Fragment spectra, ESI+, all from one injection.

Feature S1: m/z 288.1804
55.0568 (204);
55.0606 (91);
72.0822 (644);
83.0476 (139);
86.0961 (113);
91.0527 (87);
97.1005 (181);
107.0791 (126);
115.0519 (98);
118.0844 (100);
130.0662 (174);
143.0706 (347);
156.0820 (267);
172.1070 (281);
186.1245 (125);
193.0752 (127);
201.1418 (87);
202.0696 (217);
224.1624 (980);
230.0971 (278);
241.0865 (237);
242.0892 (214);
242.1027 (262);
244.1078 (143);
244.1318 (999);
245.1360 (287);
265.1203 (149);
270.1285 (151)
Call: Tentative composition C14H26NO5+. This spectrum alone may not be enough to confirm it. It comes off at 15.2 min.

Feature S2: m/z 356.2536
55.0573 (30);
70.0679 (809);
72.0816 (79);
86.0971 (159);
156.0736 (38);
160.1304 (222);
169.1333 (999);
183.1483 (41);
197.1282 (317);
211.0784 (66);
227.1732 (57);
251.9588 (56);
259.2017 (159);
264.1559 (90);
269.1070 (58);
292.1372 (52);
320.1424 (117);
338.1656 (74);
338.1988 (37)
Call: Low-mass fragments fit 86.0971 C5H12N+, 72.0816 C4H10N+. Often a marker: 86.0971 (leucine or isoleucine immonium); isomers are possible. No confident formula. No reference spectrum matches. It comes off at 15.2 min.

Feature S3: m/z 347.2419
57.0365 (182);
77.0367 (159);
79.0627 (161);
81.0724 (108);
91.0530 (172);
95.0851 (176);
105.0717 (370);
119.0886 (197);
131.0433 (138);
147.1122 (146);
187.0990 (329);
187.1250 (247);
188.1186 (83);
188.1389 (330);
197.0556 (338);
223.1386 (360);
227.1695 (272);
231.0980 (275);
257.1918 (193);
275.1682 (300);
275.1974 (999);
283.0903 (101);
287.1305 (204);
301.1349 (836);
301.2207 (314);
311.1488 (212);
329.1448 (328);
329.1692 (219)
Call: Low-mass fragments fit 147.1122 C6H15N2O2+, 95.0851 C7H11+. No confident formula. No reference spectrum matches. It comes off at 15.2 min.

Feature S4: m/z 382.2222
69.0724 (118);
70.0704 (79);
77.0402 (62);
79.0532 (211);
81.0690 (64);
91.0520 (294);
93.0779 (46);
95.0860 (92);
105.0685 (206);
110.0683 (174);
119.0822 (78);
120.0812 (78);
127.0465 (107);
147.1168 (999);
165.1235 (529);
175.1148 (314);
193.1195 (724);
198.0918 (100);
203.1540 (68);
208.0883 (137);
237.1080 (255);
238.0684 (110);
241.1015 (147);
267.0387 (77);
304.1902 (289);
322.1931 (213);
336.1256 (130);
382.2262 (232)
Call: Tentative composition C20H32NO6+. This ion alone may not settle the call. It comes off at 15.2 min.

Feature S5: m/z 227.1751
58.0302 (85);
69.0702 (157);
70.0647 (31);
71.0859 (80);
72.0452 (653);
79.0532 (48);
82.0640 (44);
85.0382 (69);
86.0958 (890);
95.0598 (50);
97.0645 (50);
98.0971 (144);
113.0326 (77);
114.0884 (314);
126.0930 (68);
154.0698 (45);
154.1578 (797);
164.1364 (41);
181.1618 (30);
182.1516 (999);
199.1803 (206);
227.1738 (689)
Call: Likely formula C12H22N2O2 ([M+H]+, ion C12H23N2O2+). It comes off at 15.2 min.

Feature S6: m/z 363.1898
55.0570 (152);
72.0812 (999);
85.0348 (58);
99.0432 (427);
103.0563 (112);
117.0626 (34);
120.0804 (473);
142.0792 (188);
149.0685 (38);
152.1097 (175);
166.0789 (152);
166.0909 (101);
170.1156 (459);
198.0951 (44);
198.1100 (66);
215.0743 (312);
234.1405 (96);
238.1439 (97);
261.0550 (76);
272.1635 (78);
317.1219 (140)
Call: Low-mass fragments fit 120.0804 C8H10N+, 72.0812 C4H10N+. Often a marker: 120.0804 (phenylalanine immonium); isomers are possible. No confident formula. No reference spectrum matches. It comes off at 15.2 min.

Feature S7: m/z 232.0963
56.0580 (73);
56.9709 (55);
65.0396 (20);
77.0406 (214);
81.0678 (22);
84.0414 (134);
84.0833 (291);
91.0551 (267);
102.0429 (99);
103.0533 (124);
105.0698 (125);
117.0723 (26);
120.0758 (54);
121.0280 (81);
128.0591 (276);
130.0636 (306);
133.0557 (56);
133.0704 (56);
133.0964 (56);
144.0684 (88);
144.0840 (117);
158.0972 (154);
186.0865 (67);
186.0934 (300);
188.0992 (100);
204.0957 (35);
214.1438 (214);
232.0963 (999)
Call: Likely formula C13H13NO3 ([M+H]+, ion C13H14NO3+). It comes off at 15.2 min.

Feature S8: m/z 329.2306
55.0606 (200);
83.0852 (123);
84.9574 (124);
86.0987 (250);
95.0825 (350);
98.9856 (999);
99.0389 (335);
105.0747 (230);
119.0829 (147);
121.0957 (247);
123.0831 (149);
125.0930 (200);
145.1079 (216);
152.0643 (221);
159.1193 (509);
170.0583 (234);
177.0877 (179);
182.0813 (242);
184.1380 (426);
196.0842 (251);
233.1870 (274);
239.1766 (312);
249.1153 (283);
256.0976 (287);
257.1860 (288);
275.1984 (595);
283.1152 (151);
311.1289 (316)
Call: Low-mass fragments fit 145.1079 C5H13N4O+, 83.0852 C6H11+. No confident formula. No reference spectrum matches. It comes off at 15.2 min.

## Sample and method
Source given for the study: vinegar
Acquired on: Agilent 5977B,  TripleTOF5600
Material: commercial vinegar
Data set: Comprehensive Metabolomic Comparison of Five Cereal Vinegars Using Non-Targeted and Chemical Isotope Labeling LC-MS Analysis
